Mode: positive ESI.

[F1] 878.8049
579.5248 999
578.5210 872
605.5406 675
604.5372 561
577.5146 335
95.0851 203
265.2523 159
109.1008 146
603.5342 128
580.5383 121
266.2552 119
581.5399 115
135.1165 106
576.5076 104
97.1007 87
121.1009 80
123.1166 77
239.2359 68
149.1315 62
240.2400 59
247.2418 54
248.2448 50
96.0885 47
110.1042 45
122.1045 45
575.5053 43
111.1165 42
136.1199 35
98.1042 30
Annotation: Ion formula probably C55H106NO6+. The selected precursor is its M+2 isotope peak. Retention 1700 s.

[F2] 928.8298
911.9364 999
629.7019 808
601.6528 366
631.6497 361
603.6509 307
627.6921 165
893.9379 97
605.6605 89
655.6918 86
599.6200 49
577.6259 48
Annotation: Ion formula probably C59H110NO6+. A better scan would help confirm this. Retention 1701 s.

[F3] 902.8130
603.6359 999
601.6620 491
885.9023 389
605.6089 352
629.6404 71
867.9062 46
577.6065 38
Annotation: The ion is C57H108NO6+. A better scan would help confirm this. Retention 1702 s.

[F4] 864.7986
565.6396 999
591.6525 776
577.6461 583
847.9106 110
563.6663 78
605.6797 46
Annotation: Ion formula probably C54H106NO6+. A better scan would help confirm this. Retention 1704 s.

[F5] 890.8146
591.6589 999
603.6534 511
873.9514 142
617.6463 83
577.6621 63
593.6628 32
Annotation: The ion is C56H108NO6+. A better scan would help confirm this. Much of the strong signal is not assigned to this ion. Retention 1705 s.

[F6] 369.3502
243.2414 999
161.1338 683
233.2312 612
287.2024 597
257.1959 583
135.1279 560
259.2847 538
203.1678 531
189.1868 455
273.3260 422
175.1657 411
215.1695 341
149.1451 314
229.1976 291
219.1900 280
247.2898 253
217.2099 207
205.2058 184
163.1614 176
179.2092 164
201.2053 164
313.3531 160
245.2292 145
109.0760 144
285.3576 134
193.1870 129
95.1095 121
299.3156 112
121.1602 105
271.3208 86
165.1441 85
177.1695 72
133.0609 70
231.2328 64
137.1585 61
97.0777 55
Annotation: Ion formula probably C27H45+. A better scan would help confirm this. Much of the strong signal is not assigned to this ion. Retention 1706 s.

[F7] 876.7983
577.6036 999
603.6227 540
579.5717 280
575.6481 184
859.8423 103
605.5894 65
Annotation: Ion formula probably C55H106NO6+. A better scan would help confirm this. Retention 1709 s.

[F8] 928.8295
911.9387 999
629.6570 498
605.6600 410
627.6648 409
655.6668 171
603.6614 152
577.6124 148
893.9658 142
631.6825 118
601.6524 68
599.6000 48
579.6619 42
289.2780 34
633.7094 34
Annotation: Ion formula probably C59H110NO6+. Retention 1709 s.

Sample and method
Mass spectrometer: LTQ Velos ETD
Run type: pooled QC
Method: LC-MS/MS lipidomics positive mode
Project: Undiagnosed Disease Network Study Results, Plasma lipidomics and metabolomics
